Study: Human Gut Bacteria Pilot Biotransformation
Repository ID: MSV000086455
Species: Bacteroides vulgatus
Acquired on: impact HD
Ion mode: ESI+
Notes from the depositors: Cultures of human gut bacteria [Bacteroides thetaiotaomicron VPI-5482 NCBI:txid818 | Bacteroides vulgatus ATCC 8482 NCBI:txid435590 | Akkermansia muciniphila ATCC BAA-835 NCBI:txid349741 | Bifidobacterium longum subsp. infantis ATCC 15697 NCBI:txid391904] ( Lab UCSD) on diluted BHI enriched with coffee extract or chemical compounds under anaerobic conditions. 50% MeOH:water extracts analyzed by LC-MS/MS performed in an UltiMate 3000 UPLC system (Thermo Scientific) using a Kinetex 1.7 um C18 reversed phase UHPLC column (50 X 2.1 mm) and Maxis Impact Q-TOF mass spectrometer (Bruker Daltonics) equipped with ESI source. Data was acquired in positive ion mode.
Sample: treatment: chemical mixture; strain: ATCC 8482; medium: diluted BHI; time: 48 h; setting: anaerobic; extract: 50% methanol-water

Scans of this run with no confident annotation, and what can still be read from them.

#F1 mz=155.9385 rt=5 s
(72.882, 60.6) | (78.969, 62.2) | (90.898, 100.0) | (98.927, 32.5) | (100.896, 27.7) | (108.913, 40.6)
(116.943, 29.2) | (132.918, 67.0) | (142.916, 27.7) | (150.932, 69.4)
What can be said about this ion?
Reads as inorganic or metal-containing ion. Confidence 0.80.

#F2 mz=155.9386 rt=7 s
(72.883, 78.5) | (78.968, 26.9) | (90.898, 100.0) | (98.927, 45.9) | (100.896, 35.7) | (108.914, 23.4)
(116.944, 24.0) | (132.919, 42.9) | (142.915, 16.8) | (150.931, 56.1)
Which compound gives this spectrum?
Reads as inorganic or metal-containing ion. Confidence 0.80.

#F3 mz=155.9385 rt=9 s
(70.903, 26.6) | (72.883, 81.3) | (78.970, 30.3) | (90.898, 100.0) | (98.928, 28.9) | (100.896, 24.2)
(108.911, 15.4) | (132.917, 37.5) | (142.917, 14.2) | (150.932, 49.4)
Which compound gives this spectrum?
Reads as inorganic or metal-containing ion. Confidence 0.80.

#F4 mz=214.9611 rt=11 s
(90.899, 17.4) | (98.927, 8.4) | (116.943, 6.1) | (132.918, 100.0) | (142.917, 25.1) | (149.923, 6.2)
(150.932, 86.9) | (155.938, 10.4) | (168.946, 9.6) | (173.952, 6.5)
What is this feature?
Reads as inorganic or metal-containing ion. Confidence 0.80.

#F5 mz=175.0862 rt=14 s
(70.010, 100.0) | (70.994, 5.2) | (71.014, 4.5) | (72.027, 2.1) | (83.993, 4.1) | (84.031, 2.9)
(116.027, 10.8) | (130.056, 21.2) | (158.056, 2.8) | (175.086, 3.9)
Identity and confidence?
Reads as inorganic or metal-containing ion. A better scan would help confirm this. Confidence 0.75.

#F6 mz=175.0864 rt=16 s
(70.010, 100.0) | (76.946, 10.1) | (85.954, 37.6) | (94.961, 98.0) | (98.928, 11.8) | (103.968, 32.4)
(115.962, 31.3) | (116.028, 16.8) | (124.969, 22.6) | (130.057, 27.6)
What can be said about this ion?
Reads as inorganic or metal-containing ion. Confidence 0.80.

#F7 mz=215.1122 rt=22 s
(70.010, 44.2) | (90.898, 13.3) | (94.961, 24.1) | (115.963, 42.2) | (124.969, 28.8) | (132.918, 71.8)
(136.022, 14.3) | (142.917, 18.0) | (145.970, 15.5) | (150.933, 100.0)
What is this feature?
Reads as inorganic or metal-containing ion. A better scan would help confirm this. Confidence 0.78.

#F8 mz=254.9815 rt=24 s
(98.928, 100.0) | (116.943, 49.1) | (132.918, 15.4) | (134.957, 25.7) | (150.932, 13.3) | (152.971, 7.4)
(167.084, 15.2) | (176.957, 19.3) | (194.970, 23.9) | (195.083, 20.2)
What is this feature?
Reads as inorganic or metal-containing ion. Confidence 0.80.

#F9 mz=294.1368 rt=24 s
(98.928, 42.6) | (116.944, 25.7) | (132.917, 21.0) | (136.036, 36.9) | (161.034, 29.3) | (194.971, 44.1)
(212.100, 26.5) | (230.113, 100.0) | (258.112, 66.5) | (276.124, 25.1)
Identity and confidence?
Losses from the precursor: H2O to 276.124.

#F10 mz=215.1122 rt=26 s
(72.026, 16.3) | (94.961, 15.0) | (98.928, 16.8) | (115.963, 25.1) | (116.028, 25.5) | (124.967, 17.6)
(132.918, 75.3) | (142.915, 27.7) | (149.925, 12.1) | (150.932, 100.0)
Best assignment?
Reads as inorganic or metal-containing ion. Confidence 0.80.

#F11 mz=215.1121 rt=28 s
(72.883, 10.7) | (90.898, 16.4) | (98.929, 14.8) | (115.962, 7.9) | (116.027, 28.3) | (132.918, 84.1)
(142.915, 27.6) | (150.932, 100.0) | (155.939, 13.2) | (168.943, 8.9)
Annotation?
Reads as inorganic or metal-containing ion. Confidence 0.80.

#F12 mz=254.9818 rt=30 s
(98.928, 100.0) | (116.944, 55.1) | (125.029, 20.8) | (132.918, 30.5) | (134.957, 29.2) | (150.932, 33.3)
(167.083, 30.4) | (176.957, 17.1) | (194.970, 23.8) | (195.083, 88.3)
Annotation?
Reads as inorganic or metal-containing ion. Confidence 0.80.

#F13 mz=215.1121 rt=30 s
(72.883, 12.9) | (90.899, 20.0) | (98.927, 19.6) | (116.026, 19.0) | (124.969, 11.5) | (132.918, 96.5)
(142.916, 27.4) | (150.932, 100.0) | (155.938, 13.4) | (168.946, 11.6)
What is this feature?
Reads as inorganic or metal-containing ion. Confidence 0.80.

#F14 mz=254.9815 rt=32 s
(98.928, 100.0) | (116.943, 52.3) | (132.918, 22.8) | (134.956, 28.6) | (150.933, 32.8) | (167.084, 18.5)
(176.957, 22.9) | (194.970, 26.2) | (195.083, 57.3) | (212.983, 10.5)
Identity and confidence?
Reads as inorganic or metal-containing ion. Confidence 0.80.

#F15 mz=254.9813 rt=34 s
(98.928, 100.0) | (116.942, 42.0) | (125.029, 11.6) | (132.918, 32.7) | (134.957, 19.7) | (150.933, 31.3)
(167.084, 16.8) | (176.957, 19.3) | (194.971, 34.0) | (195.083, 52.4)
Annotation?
Reads as inorganic or metal-containing ion. Confidence 0.80.

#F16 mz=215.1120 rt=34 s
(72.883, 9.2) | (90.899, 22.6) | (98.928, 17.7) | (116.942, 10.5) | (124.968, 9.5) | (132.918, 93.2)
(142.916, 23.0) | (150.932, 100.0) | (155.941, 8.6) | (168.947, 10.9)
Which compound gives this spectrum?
Reads as inorganic or metal-containing ion. Confidence 0.80.

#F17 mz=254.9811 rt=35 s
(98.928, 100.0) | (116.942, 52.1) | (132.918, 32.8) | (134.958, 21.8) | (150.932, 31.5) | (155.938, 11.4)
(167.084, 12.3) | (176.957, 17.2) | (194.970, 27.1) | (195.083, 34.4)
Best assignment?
Reads as inorganic or metal-containing ion. Confidence 0.80.

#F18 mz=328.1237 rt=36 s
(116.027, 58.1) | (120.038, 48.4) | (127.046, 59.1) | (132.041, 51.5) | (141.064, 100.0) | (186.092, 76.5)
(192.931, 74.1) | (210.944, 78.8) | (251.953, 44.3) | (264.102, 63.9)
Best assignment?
Not annotated.

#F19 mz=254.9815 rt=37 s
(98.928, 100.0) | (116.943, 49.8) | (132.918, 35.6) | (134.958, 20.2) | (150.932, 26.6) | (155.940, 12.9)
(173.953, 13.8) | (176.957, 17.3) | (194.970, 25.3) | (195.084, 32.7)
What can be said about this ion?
Reads as inorganic or metal-containing ion. Confidence 0.80.

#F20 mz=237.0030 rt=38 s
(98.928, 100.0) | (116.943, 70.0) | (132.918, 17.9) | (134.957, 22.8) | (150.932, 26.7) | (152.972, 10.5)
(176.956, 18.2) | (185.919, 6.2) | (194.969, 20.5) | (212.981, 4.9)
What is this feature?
Reads as inorganic or metal-containing ion. Confidence 0.80.

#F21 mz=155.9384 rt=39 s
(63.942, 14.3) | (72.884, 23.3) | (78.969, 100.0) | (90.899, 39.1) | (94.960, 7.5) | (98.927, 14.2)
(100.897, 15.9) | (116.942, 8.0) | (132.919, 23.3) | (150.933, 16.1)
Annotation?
Reads as inorganic or metal-containing ion. Confidence 0.80.

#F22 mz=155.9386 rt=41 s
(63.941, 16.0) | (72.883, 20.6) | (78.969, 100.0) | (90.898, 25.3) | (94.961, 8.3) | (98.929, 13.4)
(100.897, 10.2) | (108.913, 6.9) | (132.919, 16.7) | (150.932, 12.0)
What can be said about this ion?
Reads as inorganic or metal-containing ion. Confidence 0.80.

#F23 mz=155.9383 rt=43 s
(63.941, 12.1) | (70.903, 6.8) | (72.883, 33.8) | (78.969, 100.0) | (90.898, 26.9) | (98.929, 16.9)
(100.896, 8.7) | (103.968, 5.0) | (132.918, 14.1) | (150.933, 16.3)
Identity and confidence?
Reads as inorganic or metal-containing ion. Confidence 0.80.

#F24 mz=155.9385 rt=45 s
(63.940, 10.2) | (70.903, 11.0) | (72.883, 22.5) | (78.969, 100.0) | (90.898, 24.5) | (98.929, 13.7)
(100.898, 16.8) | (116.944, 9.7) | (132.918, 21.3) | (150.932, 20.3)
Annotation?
Reads as inorganic or metal-containing ion. Confidence 0.80.

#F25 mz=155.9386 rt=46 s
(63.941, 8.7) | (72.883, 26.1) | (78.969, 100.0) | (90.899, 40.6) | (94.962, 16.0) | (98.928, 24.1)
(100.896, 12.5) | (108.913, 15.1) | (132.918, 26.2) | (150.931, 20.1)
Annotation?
Reads as inorganic or metal-containing ion. Confidence 0.80.

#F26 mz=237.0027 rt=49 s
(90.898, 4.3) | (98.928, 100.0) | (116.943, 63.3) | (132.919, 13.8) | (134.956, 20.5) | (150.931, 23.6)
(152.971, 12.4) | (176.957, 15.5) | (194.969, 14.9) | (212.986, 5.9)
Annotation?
Reads as inorganic or metal-containing ion. Confidence 0.80.

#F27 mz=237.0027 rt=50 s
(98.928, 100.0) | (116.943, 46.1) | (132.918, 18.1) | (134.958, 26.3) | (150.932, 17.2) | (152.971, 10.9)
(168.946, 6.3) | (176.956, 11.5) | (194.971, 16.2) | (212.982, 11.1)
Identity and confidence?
Reads as inorganic or metal-containing ion. Confidence 0.80.

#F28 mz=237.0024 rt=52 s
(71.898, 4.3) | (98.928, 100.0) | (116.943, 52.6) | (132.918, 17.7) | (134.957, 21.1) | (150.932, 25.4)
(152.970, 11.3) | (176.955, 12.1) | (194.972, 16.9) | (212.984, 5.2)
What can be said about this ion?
Reads as inorganic or metal-containing ion. Confidence 0.80.

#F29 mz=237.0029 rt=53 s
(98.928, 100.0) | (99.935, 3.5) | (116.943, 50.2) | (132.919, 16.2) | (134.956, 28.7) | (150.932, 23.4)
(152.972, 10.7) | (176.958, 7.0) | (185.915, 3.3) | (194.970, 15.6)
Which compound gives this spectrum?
Reads as inorganic or metal-containing ion. Confidence 0.80.

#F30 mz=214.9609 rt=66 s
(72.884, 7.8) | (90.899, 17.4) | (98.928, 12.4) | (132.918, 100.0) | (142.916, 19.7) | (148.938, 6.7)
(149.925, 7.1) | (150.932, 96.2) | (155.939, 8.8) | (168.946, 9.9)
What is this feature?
Reads as inorganic or metal-containing ion. Confidence 0.80.
